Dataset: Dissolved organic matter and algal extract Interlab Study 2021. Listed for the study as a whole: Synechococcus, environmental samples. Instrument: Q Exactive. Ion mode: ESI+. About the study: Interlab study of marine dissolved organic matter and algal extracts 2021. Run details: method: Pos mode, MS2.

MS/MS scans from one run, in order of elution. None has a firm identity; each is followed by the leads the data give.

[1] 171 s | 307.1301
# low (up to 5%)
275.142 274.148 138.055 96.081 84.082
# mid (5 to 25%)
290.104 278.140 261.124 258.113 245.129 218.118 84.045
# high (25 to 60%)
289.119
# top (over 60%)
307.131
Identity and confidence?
Ion C15H19N2O5+, likely [M+H]+ of C15H18N2O5; structure open. Confidence 0.82.
Peak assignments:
  84.045 C4H6NO+
  84.082 C5H10N+
  96.081 C6H10N+
  138.055 C7H8NO2+ (C8H11NO3 lost)
  218.118 C13H16NO2+ (C2H3NO3 lost)
  245.129 C14H17N2O2+ (CH2O3 lost)
  261.124 C14H17N2O3+ (CH2O2 lost)
  289.119 C15H17N2O4+ (H2O lost)
  290.104 C15H16NO5+ (NH3 lost)
  307.131 C15H19N2O5+ precursor

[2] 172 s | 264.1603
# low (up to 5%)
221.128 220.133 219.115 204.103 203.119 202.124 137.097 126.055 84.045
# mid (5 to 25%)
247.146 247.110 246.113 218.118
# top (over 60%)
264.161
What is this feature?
Tentative composition C15H22NO3+.

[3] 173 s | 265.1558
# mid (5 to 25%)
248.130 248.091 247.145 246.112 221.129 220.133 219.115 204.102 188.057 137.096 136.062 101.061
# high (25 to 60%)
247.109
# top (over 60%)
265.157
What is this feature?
Tentative composition C14H21N2O3+. Confidence 0.85.
Peak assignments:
  101.061 C5H9O2+ (C9H12N2O lost)
  137.096 C9H13O+ (C5H8N2O2 lost)
  204.102 C12H14NO2+ (C2H7NO lost)
  220.133 C13H18NO2+ (CH3NO lost)
  221.129 C12H17N2O2+ (C2H4O lost)
  247.145 C14H19N2O2+ (H2O lost)
  248.130 C14H18NO3+ (NH3 lost)
  265.157 C14H21N2O3+ precursor

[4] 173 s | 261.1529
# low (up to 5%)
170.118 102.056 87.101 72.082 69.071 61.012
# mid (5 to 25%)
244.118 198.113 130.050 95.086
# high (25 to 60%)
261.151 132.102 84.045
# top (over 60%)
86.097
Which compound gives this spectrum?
Low-mass fragments fit 95.086 C7H11+. No formula scored well. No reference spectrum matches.

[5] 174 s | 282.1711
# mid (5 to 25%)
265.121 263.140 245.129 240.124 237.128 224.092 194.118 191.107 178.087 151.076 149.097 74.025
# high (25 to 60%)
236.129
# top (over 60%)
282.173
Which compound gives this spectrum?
Tentative composition C15H24NO4+. Confidence 0.75.
Peak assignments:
  74.025 C2H4NO2+
  149.097 C10H13O+ (C5H11NO3 lost)
  151.076 C9H11O2+ (C6H13NO2 lost)
  178.087 C10H12NO2+ (C5H12O2 lost)
  191.107 C12H15O2+ (C3H9NO2 lost)
  194.118 C11H16NO2+ (C4H8O2 lost)
  224.092 C11H14NO4+ (C4H10 lost)
  236.129 C13H18NO3+ (C2H6O lost)
  240.124 C12H18NO4+ (C3H6 lost)
  282.173 C15H24NO4+ precursor

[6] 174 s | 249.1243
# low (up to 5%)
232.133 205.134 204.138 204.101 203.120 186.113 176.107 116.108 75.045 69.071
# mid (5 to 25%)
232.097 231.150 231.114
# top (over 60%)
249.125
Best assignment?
Ion C13H17N2O3+, likely [M+H]+ of C13H16N2O3; structure open. Confidence 0.79.
Peak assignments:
  69.071 C5H9+ (C8H8N2O3 lost)
  75.045 C3H7O2+ (C10H10N2O lost)
  176.107 C11H14NO+ (C2H3NO2 lost)
  203.120 C12H15N2O+ (CH2O2 lost)
  205.134 C12H17N2O+ (CO2 lost)
  231.114 C13H15N2O2+ (H2O lost)
  232.097 C13H14NO3+ (NH3 lost)
  249.125 C13H17N2O3+ precursor

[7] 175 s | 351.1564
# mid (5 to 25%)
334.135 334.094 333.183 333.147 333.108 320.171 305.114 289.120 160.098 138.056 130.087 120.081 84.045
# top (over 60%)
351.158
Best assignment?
Tentative composition C17H23N2O6+. Confidence 0.57.
Peak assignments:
  84.045 C4H6NO+
  120.081 C8H10N+
  130.087 C6H12NO2+
  138.056 C7H8NO2+
  160.098 C7H14NO3+ (C10H9NO3 lost)
  289.120 C15H17N2O4+ (C2H6O2 lost)
  305.114 C15H17N2O5+ (C2H6O lost)
  333.147 C17H21N2O5+ (H2O lost)
  351.158 C17H23N2O6+ precursor

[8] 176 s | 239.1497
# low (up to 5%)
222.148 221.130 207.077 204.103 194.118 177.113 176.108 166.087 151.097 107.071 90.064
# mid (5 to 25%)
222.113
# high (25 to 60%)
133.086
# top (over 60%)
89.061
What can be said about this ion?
[M+H]+ of C10H22O6, probably pentaethylene glycol, OCCOCCOCCOCCOCCO. Class: Organooxygen compounds. Confidence 0.87.
Peak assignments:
  89.061 C4H9O2+ (C6H14O4 lost)
Structure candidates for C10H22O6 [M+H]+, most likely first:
  pentaethylene glycol, OCCOCCOCCOCCOCCO (0.87)
  not listed (0.13)

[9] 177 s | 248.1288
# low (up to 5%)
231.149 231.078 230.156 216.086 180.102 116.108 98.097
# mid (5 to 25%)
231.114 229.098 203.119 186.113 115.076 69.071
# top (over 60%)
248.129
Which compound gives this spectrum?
Tentative composition C14H18NO3+. Confidence 0.52.
Peak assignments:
  69.071 C5H9+ (C9H9NO3 lost)
  98.097 C6H12N+ (C8H6O3 lost)
  115.076 C6H11O2+ (C8H7NO lost)
  116.108 C6H14NO+ (C8H4O2 lost)
  180.102 C10H14NO2+ (C4H4O lost)
  248.129 C14H18NO3+ precursor

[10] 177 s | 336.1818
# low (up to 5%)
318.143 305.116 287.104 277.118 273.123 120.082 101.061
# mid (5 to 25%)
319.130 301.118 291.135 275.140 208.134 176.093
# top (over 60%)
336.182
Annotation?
Low-mass fragments fit 120.082 C8H10N+, 101.061 C5H9O2+. Often a marker: 120.082 (phenylalanine immonium); isomers are possible. No formula scored well. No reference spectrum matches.

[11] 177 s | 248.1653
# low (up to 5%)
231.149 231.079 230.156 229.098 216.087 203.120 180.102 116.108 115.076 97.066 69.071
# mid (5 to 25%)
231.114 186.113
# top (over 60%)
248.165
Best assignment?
Tentative composition C15H22NO2+.

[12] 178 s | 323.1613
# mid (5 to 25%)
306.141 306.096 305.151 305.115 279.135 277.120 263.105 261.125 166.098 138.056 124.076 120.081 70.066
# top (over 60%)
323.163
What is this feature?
Tentative composition C16H23N2O5+. A better scan would help confirm this. Confidence 0.80.
Peak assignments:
  70.066 C4H8N+
  120.081 C8H10N+
  124.076 C7H10NO+ (C9H13NO4 lost)
  138.056 C7H8NO2+ (C9H15NO3 lost)
  166.098 C10H14O2+•
  261.125 C14H17N2O3+ (C2H6O2 lost)
  263.105 C13H15N2O4+ (C3H8O lost)
  277.120 C14H17N2O4+ (C2H6O lost)
  279.135 C14H19N2O4+ (C2H4O lost)
  305.151 C16H21N2O4+ (H2O lost)
  323.163 C16H23N2O5+ precursor

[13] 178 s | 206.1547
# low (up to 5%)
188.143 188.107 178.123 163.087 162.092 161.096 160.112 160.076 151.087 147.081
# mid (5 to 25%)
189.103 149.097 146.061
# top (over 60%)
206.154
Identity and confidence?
Ion C13H20NO+, likely [M+H]+ of C13H19NO; structure open. Confidence 0.84.
Peak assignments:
  147.081 C10H11O+ (C3H9N lost)
  149.097 C10H13O+ (C3H7N lost)
  160.112 C11H14N+ (C2H6O lost)
  161.096 C11H13O+ (C2H7N lost)
  162.092 C10H12NO+ (C3H8 lost)
  178.123 C11H16NO+ (C2H4 lost)
  188.143 C13H18N+ (H2O lost)
  206.154 C13H20NO+ precursor

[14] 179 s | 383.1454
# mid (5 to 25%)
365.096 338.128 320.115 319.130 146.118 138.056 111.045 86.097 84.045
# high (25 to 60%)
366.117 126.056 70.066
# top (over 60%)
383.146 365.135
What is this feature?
Tentative composition C17H23N2O8+. Confidence 0.81.
Peak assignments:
  70.066 C4H8N+
  84.045 C4H6NO+
  86.097 C5H12N+
  111.045 C6H7O2+
  126.056 C6H8NO2+
  138.056 C7H8NO2+
  146.118 C7H16NO2+
  319.130 C16H19N2O5+ (CH2O2 + H2O lost)
  320.115 C16H18NO6+ (CH5NO2 lost)
  365.135 C17H21N2O7+ (H2O lost)
  383.146 C17H23N2O8+ precursor
Structure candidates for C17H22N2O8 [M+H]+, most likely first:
  CC(=O)NC1C(Oc2cccc([N+](=O)[O-])c2)OC2COC(C)(C)OC2C1O (0.18)
  CC(=O)NC1C(Oc2ccccc2[N+](=O)[O-])OC2COC(C)(C)OC2C1O (0.03)
  not listed (0.79)

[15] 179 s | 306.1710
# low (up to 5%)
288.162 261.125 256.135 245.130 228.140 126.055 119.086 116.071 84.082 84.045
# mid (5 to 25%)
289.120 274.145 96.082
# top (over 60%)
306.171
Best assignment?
Ion C17H24NO4+, likely [M+H]+ of C17H23NO4; structure open. Confidence 0.73.
Peak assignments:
  84.045 C4H6NO+
  84.082 C5H10N+
  96.082 C6H10N+
  116.071 C5H10NO2+ (C12H14O2 lost)
  119.086 C9H11+ (C8H13NO4 lost)
  126.055 C6H8NO2+ (C11H16O2 lost)
  228.140 C15H18NO+ (C2H6O3 lost)
  256.135 C16H18NO2+ (CH6O2 lost)
  274.145 C16H20NO3+ (CH4O lost)
  288.162 C17H22NO3+ (H2O lost)
  306.171 C17H24NO4+ precursor
Structure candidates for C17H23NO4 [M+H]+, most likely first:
  COC1CC=C2CCN3CCCC4(O)COC(=O)C=C4C23C1 (0.17)
  not listed (0.83)
